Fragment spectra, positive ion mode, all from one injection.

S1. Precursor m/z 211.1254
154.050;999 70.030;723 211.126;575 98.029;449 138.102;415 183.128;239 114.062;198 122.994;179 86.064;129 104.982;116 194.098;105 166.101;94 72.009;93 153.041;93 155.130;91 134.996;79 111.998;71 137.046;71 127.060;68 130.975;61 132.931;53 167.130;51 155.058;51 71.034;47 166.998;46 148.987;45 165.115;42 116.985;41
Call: Neutral losses: NH3 to 194.098. Retention time: 0.1 min.

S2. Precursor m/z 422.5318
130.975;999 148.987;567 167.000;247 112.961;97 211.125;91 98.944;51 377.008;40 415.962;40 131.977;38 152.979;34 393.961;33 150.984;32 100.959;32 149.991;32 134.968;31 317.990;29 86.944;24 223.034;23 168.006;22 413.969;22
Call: Reads as inorganic or metal-containing ion. (p = 0.80). Retention time: 0.0 min.

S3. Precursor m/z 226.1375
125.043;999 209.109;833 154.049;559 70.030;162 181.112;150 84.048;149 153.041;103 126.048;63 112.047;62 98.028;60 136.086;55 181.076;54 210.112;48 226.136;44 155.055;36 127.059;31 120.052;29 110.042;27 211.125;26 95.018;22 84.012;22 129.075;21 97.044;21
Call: Small ions: 136.086 C7H10N3+. Retention time: 0.4 min.

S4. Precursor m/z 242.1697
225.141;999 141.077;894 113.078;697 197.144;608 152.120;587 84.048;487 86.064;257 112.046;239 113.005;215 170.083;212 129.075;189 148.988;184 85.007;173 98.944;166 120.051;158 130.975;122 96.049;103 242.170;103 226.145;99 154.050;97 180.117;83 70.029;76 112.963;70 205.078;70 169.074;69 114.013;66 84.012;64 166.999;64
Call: No annotation. Retention time: 0.7 min.

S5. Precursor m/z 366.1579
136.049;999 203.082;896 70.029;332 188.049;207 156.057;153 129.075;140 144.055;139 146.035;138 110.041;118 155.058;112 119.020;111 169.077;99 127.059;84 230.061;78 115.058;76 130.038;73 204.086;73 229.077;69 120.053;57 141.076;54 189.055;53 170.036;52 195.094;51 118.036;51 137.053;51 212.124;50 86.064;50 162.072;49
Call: Small ions: 144.055 C8H6N3+, 70.029 C3H4NO+. Retention time: 0.6 min.

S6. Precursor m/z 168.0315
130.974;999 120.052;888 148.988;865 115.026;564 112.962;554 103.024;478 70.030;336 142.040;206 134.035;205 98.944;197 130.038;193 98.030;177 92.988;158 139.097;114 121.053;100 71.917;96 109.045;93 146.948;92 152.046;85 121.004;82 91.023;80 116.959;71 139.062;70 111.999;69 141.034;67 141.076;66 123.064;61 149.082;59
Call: Unknown. Retention time: 0.6 min.

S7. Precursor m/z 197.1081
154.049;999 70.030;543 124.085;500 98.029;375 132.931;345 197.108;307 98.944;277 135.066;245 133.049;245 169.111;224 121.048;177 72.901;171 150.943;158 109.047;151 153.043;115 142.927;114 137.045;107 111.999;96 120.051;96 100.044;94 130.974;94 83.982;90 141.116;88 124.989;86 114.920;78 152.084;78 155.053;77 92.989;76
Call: No annotation. Retention time: 0.5 min.

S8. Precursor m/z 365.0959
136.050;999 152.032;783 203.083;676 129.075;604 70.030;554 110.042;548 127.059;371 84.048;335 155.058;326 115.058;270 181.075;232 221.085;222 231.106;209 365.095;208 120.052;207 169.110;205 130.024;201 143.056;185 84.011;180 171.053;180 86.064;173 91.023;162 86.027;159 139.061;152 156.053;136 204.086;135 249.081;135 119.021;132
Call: Small ions: 139.061 C5H7N4O+. Retention time: 0.2 min.

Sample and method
Organism or sample type: Propionibacterium sp.
MS platform: impact HD
Study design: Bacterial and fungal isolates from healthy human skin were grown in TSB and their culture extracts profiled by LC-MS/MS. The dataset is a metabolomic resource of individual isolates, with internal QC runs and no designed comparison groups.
Setting: human skin isolate
Extract: SPE HLB, 100% MeOH elution
Medium: TSB
Material: culture extract of skin isolate
Study: Human Skin Microbiome Isolates
Keywords: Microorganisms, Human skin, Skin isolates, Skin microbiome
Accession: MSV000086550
